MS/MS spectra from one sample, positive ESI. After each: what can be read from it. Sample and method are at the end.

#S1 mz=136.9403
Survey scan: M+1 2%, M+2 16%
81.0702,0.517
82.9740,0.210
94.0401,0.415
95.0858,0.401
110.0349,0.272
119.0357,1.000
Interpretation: Unknown. tR 6.3 min. CE 35.

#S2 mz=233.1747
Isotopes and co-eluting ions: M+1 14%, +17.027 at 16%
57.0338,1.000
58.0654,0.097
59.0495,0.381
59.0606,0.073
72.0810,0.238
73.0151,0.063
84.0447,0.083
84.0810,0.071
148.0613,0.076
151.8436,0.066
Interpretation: Composition C12H25O4+; not identified further. A better scan would help confirm this. tR 6.2 min. CE 35.
Structure candidates, most likely first: 3-[3-(3-prop-2-enoxypropoxy)propoxy]propan-1-ol, C=CCOCCCOCCCOCCCO as [M+H]+: 6% | Tetrapropylene glycol, CC(O)COC(C)COC(C)COC(C)CO as [M+H-H2O]+: 6% | CC=COC(C)COCC(C)OCC(C)O as [M+H]+ (in silico): 4% | none of these: 84%
Fragment ions: 57.0338 C3H5O+ | 59.0495 C3H7O+

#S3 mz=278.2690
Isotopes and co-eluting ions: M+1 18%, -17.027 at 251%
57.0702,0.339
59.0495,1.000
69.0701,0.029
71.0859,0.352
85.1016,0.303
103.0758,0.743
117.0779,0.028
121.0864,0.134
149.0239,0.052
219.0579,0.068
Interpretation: [M+NH4]+ of C15H32O3; a weak lead is 1-[2-(2-methoxyethoxy)ethoxy]decane, CCCCCCCCCCOCCOCCOC or something close to it. Likely class: Organooxygen compounds. tR 6.0 min. CE 35.
Structure candidates for C15H32O3 [M+NH4]+, most likely first: 1-[2-(2-methoxyethoxy)ethoxy]decane, CCCCCCCCCCOCCOCCOC: 52% | 2-(1-decoxypropan-2-yloxy)ethanol, CCCCCCCCCCOCC(C)OCCO: 4% | none of these: 44%
Fragment ions: 57.0702 C4H9+ | 59.0495 C3H7O+ | 71.0859 C5H11+ | 85.1016 C6H13+ | 103.0758 C5H11O2+ | 121.0864 C5H13O3+

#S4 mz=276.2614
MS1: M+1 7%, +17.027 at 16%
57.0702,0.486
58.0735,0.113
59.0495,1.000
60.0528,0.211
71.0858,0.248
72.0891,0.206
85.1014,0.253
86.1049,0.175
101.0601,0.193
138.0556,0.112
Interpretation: Ion C16H35O3+, likely [M+H]+ of C16H34O3; structure open. What was isolated is the M+1 isotope of that ion. tR 6.0 min. CE 35.

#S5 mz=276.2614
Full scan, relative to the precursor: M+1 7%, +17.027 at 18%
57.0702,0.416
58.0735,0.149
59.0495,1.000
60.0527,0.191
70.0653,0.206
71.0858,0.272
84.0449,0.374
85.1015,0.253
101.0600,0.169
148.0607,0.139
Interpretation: Unassigned. tR 6.2 min. CE 35.

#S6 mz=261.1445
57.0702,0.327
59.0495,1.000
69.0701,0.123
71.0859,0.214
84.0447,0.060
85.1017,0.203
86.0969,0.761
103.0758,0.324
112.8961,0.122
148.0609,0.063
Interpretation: Ion C11H21N2O5+, likely [M+H]+ of C11H20N2O5; structure open. Likely class: Carboxylic acids and derivatives. The spectrum may be mixed. tR 6.0 min. CE 35.
Structure candidates for C11H20N2O5 [M+H]+, most likely first: Isoleucylglutamate, CCC(C)C(N)C(=O)NC(CCC(=O)O)C(=O)O: 15% | Leu-Glu, CC(C)CC(N)C(=O)NC(CCC(=O)O)C(=O)O: 14% | none of these: 71%
Fragment ions: 57.0702 C4H9+ | 59.0495 C3H7O+ | 69.0701 C5H9+ | 71.0859 C5H11+ | 84.0447 C4H6NO+ | 85.1017 C6H13+ | 86.0969 C5H12N+ | 103.0758 C5H11O2+ | 148.0609 C5H10NO4+

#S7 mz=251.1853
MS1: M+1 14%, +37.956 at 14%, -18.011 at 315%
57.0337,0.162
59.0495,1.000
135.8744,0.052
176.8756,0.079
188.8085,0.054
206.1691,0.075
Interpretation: [M+H]+ of C12H26O5; best candidate, uncertain: Tetrapropylene glycol, CC(O)COC(C)COC(C)COC(C)CO. Likely class: Organooxygen compounds. tR 5.9 min. CE 35.
Structure candidates for C12H26O5 [M+H]+, most likely first: Tetrapropylene glycol, CC(O)COC(C)COC(C)COC(C)CO: 52% | CC(O)COC(C)COCC(C)OCC(C)O: 6% | 1-[2-[2-(2-hydroxypropoxy)propoxy]propoxy]propan-2-ol, CC(O)COCC(C)OCC(C)OCC(C)O: 5% | CC(O)COCC(C)OC(C)COCC(C)O: 5% | 3-[3-[3-(3-hydroxypropoxy)propoxy]propoxy]propan-1-ol, OCCCOCCCOCCCOCCCO: 5% | none of these: 27%
Fragment ions: 57.0337 C3H5O+ | 59.0495 C3H7O+

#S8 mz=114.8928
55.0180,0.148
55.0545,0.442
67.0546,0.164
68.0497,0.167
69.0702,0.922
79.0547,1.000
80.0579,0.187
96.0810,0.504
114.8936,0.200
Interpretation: Unknown. The spectrum may be mixed. tR 6.0 min. CE 35.

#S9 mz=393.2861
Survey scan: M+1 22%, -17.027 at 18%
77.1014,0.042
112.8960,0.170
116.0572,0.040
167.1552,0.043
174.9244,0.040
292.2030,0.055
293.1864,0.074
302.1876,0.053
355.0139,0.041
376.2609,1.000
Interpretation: [M+NH4]+ of C21H33N3O3; a weak lead is CC(C)(C)C(=O)Nc1cc(NC(=O)C(C)(C)C)cc(NC(=O)C(C)(C)C)c1 or something close to it. Likely class: Benzene and substituted derivatives. tR 5.9 min. CE 35.
Structure candidates for C21H33N3O3 [M+NH4]+, most likely first: CC(C)(C)C(=O)Nc1cc(NC(=O)C(C)(C)C)cc(NC(=O)C(C)(C)C)c1: 36% | none of these: 64%
Fragment ions: 167.1552 C10H19N2+ | 292.2030 C16H26N3O2+ | 293.1864 C16H25N2O3+ | 376.2609 C21H34N3O3+ loss of NH3

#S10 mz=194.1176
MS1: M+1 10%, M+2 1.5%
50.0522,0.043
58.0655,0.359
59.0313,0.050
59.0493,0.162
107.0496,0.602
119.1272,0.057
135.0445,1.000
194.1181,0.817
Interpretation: Ion C11H16NO2+, likely [M]+ of C11H16NO2; structure open. tR 6.3 min. CE 35.
Structure candidates for C11H16NO2 [M]+, most likely first: (4-carboxyphenyl)methyl-trimethylazanium, C[N+](C)(C)Cc1ccc(C(=O)O)cc1: 56% | (3-carboxyphenyl)methyl-trimethylazanium, C[N+](C)(C)Cc1cccc(C(=O)O)c1: 6% | none of these: 38%
Fragment ions: 58.0655 C3H8N+ | 59.0493 C3H7O+ | 107.0496 C7H7O+ loss of C4H9NO | 135.0445 C8H7O2+ loss of C3H9N | 194.1181 precursor

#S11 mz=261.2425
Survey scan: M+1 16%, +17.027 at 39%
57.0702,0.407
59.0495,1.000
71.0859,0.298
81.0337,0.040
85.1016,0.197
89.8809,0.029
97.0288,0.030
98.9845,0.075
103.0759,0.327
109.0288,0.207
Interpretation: [M+H]+ of C15H32O3; a weak lead is 1-[2-(2-methoxyethoxy)ethoxy]decane, CCCCCCCCCCOCCOCCOC or something close to it. Likely class: Organooxygen compounds. tR 6.2 min. CE 35.
Structure candidates for C15H32O3 [M+H]+, most likely first: 1-[2-(2-methoxyethoxy)ethoxy]decane, CCCCCCCCCCOCCOCCOC: 62% | none of these: 38%
Fragment ions: 57.0702 C4H9+ | 59.0495 C3H7O+ | 71.0859 C5H11+ | 85.1016 C6H13+ | 103.0759 C5H11O2+

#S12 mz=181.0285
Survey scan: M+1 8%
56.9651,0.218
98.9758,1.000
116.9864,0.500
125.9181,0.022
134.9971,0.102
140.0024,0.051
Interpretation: Reads as inorganic or metal-containing ion. tR 6.0 min. CE 35.

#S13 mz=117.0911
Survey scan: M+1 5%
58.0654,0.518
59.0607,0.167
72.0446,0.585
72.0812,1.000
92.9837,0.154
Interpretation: Best ion formula, uncertain: C6H13O2+. Possibly formed in the source. Some main peaks are unassigned, so the spectrum may be mixed. tR 6.0 min. CE 35.

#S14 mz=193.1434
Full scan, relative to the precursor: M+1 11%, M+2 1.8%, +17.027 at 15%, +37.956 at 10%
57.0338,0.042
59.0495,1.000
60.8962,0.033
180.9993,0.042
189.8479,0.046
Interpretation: Ion C9H21O4+, likely [M+H]+ of C9H20O4; structure open. tR 6.2 min. CE 35.
Structure candidates for C9H20O4 [M+H]+, most likely first: 2-[2-(2-hydroxypropoxy)propoxy]propan-1-ol, CC(O)COC(C)COC(C)CO: 30% | 3-[3-(3-hydroxypropoxy)propoxy]propan-1-ol, OCCCOCCCOCCCO: 10% | CC(CO)OCCCOCCCO (in silico): 3% | none of these: 57%
Fragment ions: 57.0338 C3H5O+ | 59.0495 C3H7O+

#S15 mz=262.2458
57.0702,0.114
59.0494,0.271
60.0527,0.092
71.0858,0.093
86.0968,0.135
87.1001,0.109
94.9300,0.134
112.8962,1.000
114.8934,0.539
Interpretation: Not annotated. The spectrum may be mixed. tR 5.9 min. CE 35.

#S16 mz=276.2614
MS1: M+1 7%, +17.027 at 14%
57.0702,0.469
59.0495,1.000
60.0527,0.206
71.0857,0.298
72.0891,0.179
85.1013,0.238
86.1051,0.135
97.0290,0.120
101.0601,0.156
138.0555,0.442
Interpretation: Ion C16H35O3+, likely [M+H]+ of C16H34O3; structure open. What was isolated is the M+1 isotope of that ion. tR 6.1 min. CE 35.

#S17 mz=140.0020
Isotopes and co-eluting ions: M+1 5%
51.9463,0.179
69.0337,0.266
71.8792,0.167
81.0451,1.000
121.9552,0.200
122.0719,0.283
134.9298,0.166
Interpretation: Unknown. tR 6.0 min. CE 35.

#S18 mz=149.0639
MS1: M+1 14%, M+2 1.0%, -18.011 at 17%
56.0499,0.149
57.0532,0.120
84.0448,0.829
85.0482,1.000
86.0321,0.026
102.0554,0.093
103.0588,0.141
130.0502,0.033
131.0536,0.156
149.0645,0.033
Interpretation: Composition C5H10NO4+; not identified further. What was isolated is the M+1 isotope of that ion. tR 6.2 min. CE 35.

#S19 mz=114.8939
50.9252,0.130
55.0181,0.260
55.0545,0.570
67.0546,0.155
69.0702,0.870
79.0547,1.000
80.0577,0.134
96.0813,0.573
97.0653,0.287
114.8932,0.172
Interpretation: No annotation. The spectrum may be mixed. tR 6.0 min. CE 35.

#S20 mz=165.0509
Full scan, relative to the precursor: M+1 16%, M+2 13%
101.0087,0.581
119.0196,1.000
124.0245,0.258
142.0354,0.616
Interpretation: Probably not a sample metabolite as such: magnesium adduct ion, MgC6H9N2O2+. tR 5.9 min. CE 35.

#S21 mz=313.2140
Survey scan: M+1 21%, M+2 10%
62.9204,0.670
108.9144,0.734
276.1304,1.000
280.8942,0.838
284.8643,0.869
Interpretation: Composition C16H34KO3+; not identified further. Another ion of the same compound would help confirm this. Some main peaks are unassigned, so the spectrum may be mixed. tR 6.0 min. CE 35.

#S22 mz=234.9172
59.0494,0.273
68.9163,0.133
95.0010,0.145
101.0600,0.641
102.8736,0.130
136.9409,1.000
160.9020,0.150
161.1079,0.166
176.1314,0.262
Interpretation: Precursor loses H3PO4 to 136.9409. The spectrum may be mixed. tR 5.9 min. CE 35.

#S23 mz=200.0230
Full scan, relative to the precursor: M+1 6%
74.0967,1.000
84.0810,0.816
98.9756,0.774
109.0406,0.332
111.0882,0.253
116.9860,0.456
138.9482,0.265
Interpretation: Reads as inorganic or metal-containing ion. A better scan would help confirm this. tR 6.0 min. CE 35.

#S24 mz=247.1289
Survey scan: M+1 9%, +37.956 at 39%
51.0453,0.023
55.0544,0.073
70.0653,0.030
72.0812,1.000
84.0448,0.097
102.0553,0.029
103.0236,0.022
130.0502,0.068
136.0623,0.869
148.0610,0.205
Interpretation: Likely Val-Glu, CC(C)C(N)C(=O)NC(CCC(=O)O)C(=O)O or a close isomer (C10H18N2O5, [M+H]+). Likely class: Carboxylic acids and derivatives. tR 6.1 min. CE 35.
Structure candidates for C10H18N2O5 [M+H]+, most likely first: Val-Glu, CC(C)C(N)C(=O)NC(CCC(=O)O)C(=O)O: 78% | none of these: 22%
Fragment ions: 55.0544 C4H7+ | 72.0812 C4H10N+ | 84.0448 C4H6NO+ | 130.0502 C5H8NO3+ | 148.0610 C5H10NO4+ loss of C5H9NO

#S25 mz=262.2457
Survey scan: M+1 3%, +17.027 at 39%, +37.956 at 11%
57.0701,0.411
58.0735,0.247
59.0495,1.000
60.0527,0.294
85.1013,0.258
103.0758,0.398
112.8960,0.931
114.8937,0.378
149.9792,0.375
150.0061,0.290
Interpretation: No annotation. tR 6.0 min. CE 35.

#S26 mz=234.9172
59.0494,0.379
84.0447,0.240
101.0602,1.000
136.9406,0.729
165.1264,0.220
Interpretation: Precursor loses H3PO4 to 136.9406. The spectrum may be mixed. tR 6.0 min. CE 35.

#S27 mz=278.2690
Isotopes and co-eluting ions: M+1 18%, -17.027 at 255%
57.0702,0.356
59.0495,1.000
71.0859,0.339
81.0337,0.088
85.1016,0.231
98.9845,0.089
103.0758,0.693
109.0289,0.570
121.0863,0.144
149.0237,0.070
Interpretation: [M+NH4]+ of C15H32O3; a weak lead is 1-[2-(2-methoxyethoxy)ethoxy]decane, CCCCCCCCCCOCCOCCOC or something close to it. tR 6.2 min. CE 35.
Structure candidates for C15H32O3 [M+NH4]+, most likely first: 1-[2-(2-methoxyethoxy)ethoxy]decane, CCCCCCCCCCOCCOCCOC: 62% | none of these: 38%
Fragment ions: 57.0702 C4H9+ | 59.0495 C3H7O+ | 71.0859 C5H11+ | 85.1016 C6H13+ | 103.0758 C5H11O2+ | 121.0863 C5H13O3+

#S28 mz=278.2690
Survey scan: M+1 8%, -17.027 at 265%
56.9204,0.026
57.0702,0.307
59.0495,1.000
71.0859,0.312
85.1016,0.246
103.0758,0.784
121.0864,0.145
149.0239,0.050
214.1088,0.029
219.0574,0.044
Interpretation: [M+NH4]+ of C15H32O3; a weak lead is 1-[2-(2-methoxyethoxy)ethoxy]decane, CCCCCCCCCCOCCOCCOC or something close to it. Likely class: Organooxygen compounds. tR 6.1 min. CE 35.
Structure candidates for C15H32O3 [M+NH4]+, most likely first: 1-[2-(2-methoxyethoxy)ethoxy]decane, CCCCCCCCCCOCCOCCOC: 52% | 2-(1-decoxypropan-2-yloxy)ethanol, CCCCCCCCCCOCC(C)OCCO: 4% | none of these: 44%
Fragment ions: 57.0702 C4H9+ | 59.0495 C3H7O+ | 71.0859 C5H11+ | 85.1016 C6H13+ | 103.0758 C5H11O2+ | 121.0864 C5H13O3+

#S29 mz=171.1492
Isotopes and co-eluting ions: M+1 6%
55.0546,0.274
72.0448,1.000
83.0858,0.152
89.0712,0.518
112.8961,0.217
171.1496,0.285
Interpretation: [M+H]+ of C9H18N2O; best candidate, uncertain: 3-Cyclohexyl-1,1-dimethylurea, CN(C)C(=O)NC1CCCCC1. tR 6.0 min. CE 35.
Structure candidates for C9H18N2O [M+H]+, most likely first: 3-Cyclohexyl-1,1-dimethylurea, CN(C)C(=O)NC1CCCCC1: 60% | N,N,4,4,6-pentamethyl-5,6-dihydro-1,3-oxazin-2-amine, CC1CC(C)(C)N=C(N(C)C)O1: 5% | none of these: 35%
Fragment ions: 55.0546 C4H7+ | 72.0448 C3H6NO+ loss of C6H13N | 83.0858 C6H11+ loss of C3H8N2O | 89.0712 C3H9N2O+ loss of C6H10 | 171.1496 precursor

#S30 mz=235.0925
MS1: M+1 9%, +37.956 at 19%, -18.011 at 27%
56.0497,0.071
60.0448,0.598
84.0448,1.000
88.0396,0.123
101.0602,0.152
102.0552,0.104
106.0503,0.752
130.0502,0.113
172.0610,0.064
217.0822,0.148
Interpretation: [M+H]+ of C8H14N2O6; a weak lead is H-glu-ser-oh, NC(CCC(=O)O)C(=O)NC(CO)C(=O)O or something close to it. Likely class: Carboxylic acids and derivatives. tR 6.3 min. CE 35.
Structure candidates for C8H14N2O6 [M+H]+, most likely first: H-glu-ser-oh, NC(CCC(=O)O)C(=O)NC(CO)C(=O)O: 70% | NC(CCC(=O)NC(CO)C(=O)O)C(=O)O: 3% | none of these: 27%
Fragment ions: 56.0497 C3H6N+ | 60.0448 C2H6NO+ | 84.0448 C4H6NO+ | 88.0396 C3H6NO2+ | 101.0602 C5H9O2+ | 102.0552 C4H8NO2+ | 106.0503 C3H8NO3+ | 130.0502 C5H8NO3+ | 172.0610 C7H10NO4+ loss of CH5NO2 | 217.0822 C8H13N2O5+ loss of H2O

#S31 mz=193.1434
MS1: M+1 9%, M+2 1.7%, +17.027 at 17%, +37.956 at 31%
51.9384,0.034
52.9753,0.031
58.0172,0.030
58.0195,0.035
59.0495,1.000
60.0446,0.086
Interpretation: Best ion formula, uncertain: C9H21O4+. tR 6.0 min. CE 35.
Fragment ions: 59.0495 C3H7O+

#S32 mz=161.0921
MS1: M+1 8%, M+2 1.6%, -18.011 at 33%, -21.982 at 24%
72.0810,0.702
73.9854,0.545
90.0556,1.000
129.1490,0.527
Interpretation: Ion C6H13N2O3+, likely [M+H]+ of C6H12N2O3; structure open. Likely class: Carboxylic acids and derivatives. tR 6.0 min. CE 35.
Structure candidates for C6H12N2O3 [M+H]+, most likely first: alanyl-L-alanine, CC(N)C(=O)NC(C)C(=O)O: 14% | CCCN(CC(=O)OC)N=O (in silico): 7% | N-carbamoyl-valine, CC(C)C(NC(N)=O)C(=O)O: 6% | none of these: 73%
Fragment ions: 72.0810 C4H10N+ loss of C2H3NO3 | 90.0556 C3H8NO2+ loss of C3H5NO

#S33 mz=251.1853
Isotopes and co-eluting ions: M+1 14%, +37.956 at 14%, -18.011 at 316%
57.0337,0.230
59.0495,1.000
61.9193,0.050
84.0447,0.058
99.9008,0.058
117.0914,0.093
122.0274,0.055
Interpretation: [M+H]+ of C12H26O5; a weak lead is Tetrapropylene glycol, CC(O)COC(C)COC(C)COC(C)CO or something close to it. Likely class: Organooxygen compounds. tR 6.0 min. CE 35.
Structure candidates for C12H26O5 [M+H]+, most likely first: Tetrapropylene glycol, CC(O)COC(C)COC(C)COC(C)CO: 38% | CC(O)COCC(C)OC(C)COCC(C)O: 7% | 1-[2-[2-(2-hydroxypropoxy)propoxy]propoxy]propan-2-ol, CC(O)COCC(C)OCC(C)OCC(C)O: 6% | 3-[3-[3-(3-hydroxypropoxy)propoxy]propoxy]propan-1-ol, OCCCOCCCOCCCOCCCO: 4% | none of these: 45%
Fragment ions: 57.0337 C3H5O+ | 59.0495 C3H7O+ | 117.0914 C6H13O2+

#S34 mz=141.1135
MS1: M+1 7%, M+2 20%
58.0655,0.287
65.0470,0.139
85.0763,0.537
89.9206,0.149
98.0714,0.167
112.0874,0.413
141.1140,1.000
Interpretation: [M+H]+ of C6H12N4, probably Methenamine, C1N2CN3CN1CN(C2)C3. Likely class: Diazinanes. tR 5.9 min. CE 35.
Structure candidates for C6H12N4 [M+H]+, most likely first: Methenamine, C1N2CN3CN1CN(C2)C3: 87% | none of these: 13%
Fragment ions: 58.0655 C3H8N+ loss of C3H5N3 | 85.0763 C4H9N2+ loss of C2H4N2 | 98.0714 C4H8N3+ loss of C2H5N | 112.0874 C5H10N3+ loss of CH3N | 141.1140 precursor

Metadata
Organism or sample type: Vibrio cholerae
Instrument: Thermo Fusion Orbitrap
Sample metadata: strain: N16961 background; material: bacterial cells; method: hilic pos
Dataset: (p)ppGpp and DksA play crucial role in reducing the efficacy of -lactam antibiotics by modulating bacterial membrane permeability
